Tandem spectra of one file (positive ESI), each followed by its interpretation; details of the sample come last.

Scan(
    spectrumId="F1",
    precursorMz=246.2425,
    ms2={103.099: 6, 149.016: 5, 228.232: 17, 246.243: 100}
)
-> Ion formula probably C14H32NO2+. It comes off at 4.2 min.
Fragment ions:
228.232 = C14H30NO+ (loss of H2O)
246.243 = precursor

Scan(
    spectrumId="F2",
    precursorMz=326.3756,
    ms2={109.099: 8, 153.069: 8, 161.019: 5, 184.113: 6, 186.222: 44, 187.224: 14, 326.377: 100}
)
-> Tentatively Didecyl-dimethylammonium, CCCCCCCCCC[N+](C)(C)CCCCCCCCCC or a related isomer (C22H48N, [M]+). Likely class: Organonitrogen compounds. It comes off at 6.3 min.
Fragment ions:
186.222 = C12H28N+
326.377 = precursor
Structure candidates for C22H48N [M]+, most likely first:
Didecyl-dimethylammonium, CCCCCCCCCC[N+](C)(C)CCCCCCCCCC, p=0.56
not listed, p=0.44

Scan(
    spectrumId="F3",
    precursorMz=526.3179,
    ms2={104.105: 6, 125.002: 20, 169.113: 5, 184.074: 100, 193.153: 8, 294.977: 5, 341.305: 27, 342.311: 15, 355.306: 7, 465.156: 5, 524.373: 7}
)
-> Ion formula probably C24H49NO9P+. Likely class: Glycerophospholipids. It comes off at 6.4 min.
Fragment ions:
341.305 = C21H41O3+

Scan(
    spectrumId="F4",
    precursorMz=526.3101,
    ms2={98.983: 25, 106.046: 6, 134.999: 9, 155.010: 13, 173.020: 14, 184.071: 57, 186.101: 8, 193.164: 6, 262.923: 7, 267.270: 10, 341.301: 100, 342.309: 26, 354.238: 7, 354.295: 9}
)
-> Ion formula probably C24H49NO9P+. Likely class: Glycerophospholipids. This scan alone may not settle the call. It comes off at 6.5 min.
Fragment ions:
98.983 = H4O4P+
155.010 = C3H8O5P+
173.020 = C3H10O6P+
267.270 = C18H35O+
341.301 = C21H41O3+
354.238 = C16H37NO5P+

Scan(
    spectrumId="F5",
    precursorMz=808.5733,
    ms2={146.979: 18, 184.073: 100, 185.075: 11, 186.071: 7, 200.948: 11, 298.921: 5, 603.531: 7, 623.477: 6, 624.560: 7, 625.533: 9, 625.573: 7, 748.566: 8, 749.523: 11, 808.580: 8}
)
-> Ion formula probably C42H83NO11P+. The call may need more than this one scan. It comes off at 7.4 min.
Fragment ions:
184.073 = C5H15NO4P+
Structure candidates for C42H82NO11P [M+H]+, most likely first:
CCCCCCCCCCCCCCCC(=O)OCC(COP(=O)([O-])OCC[N+](C)(C)C)OC(=O)CCCCCCCC1OOC(CCCCCCCC)O1, p=0.15
not listed, p=0.85

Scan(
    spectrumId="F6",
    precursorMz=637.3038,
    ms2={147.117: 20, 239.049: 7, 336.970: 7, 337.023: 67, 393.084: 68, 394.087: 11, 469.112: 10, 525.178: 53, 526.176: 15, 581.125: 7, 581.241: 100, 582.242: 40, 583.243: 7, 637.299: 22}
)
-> Ion formula probably C33H51O8P2+. It comes off at 7.5 min.
Fragment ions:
147.117 = C11H15+
393.084 = C15H23O8P2+
525.178 = C25H35O8P2+
581.241 = C29H43O8P2+ (loss of C4H8)
637.299 = precursor
Structure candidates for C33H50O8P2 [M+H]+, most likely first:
CC(C)(C)c1ccc(OP2(=O)OCC3(CO2)COP(=O)(Oc2ccc(C(C)(C)C)cc2C(C)(C)C)OC3)c(C(C)(C)C)c1, p=0.47
not listed, p=0.53

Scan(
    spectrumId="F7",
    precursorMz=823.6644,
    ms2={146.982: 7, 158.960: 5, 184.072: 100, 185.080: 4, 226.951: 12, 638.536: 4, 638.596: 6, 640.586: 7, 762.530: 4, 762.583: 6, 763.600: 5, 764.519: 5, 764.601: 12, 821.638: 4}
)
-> Probably SM 43:4;O2, C48H91N2O6P, as [M+H]+. It comes off at 8.1 min.
Fragment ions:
184.072 = C5H15NO4P+
763.600 = C46H84O6P+ (loss of C2H8N2)
764.601 = C45H83NO6P+ (loss of C3H9N)

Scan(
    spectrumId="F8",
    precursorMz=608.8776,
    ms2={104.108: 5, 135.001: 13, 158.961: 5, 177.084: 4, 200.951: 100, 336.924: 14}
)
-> Reads as inorganic or metal-containing ion. It comes off at 8.2 min.

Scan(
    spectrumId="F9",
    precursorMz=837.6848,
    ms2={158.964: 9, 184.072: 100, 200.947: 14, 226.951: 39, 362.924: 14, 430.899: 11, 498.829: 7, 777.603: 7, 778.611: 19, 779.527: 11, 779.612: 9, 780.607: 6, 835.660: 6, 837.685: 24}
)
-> Ion formula probably C49H94N2O6P+. It comes off at 8.3 min.
Fragment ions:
184.072 = C5H15NO4P+
778.611 = C46H85NO6P+ (loss of C3H9N)
837.685 = precursor

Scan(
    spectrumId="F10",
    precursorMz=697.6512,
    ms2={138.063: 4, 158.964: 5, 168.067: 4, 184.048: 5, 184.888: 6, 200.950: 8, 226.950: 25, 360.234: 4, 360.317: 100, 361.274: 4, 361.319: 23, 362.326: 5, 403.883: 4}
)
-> Composition C44H86N2NaO2+; not identified further. This ion alone may not settle the call. It comes off at 8.3 min.

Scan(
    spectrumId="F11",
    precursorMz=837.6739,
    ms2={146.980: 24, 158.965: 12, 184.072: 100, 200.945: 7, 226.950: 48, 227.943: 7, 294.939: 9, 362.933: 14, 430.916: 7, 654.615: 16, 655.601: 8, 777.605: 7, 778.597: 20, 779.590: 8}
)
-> Ion formula probably C47H95N2NaO6P+. This scan alone may not settle the call. It comes off at 8.4 min.
Fragment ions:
777.605 = C45H87NaO6P+ (loss of C2H8N2)

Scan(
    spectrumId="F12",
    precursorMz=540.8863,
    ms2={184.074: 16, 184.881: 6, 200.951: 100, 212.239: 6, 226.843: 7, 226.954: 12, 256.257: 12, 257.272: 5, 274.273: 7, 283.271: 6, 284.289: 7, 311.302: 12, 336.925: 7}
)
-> Reads as inorganic or metal-containing ion. It comes off at 8.4 min.

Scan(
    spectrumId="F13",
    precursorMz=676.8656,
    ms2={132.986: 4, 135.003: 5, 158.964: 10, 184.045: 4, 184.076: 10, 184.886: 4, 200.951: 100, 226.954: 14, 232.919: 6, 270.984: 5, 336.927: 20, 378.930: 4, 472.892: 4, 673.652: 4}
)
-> Reads as inorganic or metal-containing ion. It comes off at 8.5 min.

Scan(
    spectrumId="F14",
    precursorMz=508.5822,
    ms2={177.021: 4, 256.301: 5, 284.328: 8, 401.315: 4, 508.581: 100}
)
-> Ion formula probably C35H74N+. This scan alone may not settle the call. It comes off at 8.5 min.

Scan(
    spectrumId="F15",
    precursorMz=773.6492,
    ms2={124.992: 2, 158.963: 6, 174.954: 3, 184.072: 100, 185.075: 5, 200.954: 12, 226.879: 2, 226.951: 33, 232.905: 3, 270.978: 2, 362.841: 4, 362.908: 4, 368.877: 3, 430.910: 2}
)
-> Probably SM 39:1;O2, C44H89N2O6P, as [M+H]+. It comes off at 8.6 min.
Fragment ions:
184.072 = C5H15NO4P+

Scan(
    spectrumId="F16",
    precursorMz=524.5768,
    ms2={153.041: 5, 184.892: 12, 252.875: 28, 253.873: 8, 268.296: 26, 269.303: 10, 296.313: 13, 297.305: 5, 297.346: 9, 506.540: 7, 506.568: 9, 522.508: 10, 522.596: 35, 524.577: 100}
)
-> Ion formula probably C35H74NO+. This scan alone may not settle the call. It comes off at 8.6 min.

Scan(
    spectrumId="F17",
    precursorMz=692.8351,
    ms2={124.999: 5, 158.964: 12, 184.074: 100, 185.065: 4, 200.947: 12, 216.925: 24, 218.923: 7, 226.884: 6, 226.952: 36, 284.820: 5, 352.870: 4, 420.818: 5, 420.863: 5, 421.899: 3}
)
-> Reads as inorganic or metal-containing ion. It comes off at 8.7 min.

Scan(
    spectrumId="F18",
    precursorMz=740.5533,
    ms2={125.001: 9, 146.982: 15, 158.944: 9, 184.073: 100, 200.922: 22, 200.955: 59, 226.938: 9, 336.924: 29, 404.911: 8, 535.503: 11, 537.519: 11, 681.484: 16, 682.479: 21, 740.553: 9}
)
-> A weak lead: PC O-34:4, C42H78NO7P, [M+H]+. It comes off at 8.7 min.
Fragment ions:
125.001 = C2H6O4P+
184.073 = C5H15NO4P+
681.484 = C39H70O7P+ (loss of C3H9N)
682.479 = C38H69NO7P+ (loss of C4H10)
740.553 = precursor

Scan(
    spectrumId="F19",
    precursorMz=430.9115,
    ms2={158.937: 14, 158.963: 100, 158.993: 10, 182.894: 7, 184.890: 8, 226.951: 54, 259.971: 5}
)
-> Reads as inorganic or metal-containing ion. It comes off at 8.7 min.

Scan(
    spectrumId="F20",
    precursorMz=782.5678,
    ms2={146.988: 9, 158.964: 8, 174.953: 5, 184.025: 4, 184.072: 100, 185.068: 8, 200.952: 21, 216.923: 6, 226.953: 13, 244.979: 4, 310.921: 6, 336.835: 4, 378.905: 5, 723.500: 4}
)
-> Probably PC 36:4, C44H80NO8P, as [M+H]+. It comes off at 8.8 min.
Fragment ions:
184.025 = C7H6NO5+
184.072 = C5H15NO4P+

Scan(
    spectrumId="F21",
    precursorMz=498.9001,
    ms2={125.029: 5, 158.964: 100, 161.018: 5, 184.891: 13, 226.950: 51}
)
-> Reads as inorganic or metal-containing ion. This scan alone may not settle the call. It comes off at 8.9 min.

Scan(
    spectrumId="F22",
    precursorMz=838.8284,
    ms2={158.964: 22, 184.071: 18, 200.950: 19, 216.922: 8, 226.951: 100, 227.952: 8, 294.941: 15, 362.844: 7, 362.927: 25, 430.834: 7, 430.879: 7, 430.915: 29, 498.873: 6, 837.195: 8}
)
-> Probably not a sample metabolite as such: salt cluster ion, C9H8O17F12P2Na7+. It comes off at 9.0 min.

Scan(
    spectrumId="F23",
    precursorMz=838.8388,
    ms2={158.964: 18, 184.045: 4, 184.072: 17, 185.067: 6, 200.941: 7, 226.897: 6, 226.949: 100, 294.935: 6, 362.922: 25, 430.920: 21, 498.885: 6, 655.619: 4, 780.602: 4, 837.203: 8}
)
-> Probably not a sample metabolite as such: salt cluster ion, C12H8O20F6Na11+. It comes off at 9.1 min.

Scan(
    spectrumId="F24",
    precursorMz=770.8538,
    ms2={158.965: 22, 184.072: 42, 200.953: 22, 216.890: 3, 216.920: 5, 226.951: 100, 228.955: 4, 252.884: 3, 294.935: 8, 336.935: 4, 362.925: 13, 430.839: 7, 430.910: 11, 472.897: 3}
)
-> Probably not a sample metabolite as such: salt cluster ion, C11H7O18F6Na10+. This scan alone may not settle the call. It comes off at 9.1 min.

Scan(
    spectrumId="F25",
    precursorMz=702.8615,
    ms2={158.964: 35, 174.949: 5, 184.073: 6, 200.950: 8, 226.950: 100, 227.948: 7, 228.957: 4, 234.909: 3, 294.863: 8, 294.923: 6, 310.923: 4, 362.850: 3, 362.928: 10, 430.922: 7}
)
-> Probably not a sample metabolite as such: salt cluster ion, C7H14O21P2Na9+. This scan alone may not settle the call. It comes off at 9.1 min.

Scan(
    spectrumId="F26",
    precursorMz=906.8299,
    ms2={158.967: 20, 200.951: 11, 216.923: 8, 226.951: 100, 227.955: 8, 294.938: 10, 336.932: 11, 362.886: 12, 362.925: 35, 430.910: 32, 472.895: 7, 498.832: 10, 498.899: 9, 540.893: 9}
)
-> Probably not a sample metabolite as such: salt cluster ion, C13H13O26Na14+. It comes off at 9.2 min.

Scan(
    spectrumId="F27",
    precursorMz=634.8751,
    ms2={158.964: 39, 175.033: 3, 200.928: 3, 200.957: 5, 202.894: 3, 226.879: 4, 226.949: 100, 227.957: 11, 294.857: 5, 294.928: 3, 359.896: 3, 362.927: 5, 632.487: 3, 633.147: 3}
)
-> Reads as inorganic or metal-containing ion. It comes off at 9.2 min.

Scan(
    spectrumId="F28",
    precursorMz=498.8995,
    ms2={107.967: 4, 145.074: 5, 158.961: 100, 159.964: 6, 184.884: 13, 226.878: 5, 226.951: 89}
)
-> Reads as inorganic or metal-containing ion. It comes off at 9.4 min.

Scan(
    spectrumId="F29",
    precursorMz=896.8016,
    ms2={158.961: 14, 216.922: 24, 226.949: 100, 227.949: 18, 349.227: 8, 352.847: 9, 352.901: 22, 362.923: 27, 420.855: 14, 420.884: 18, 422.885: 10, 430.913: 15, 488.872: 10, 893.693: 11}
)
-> Probably not a sample metabolite as such: salt cluster ion, C12H12O24ClNa14+. It comes off at 9.5 min.

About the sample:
Instrument: maXis
Run details: run type: blank; method: positive mode LC-MS/MS, maXis
Project: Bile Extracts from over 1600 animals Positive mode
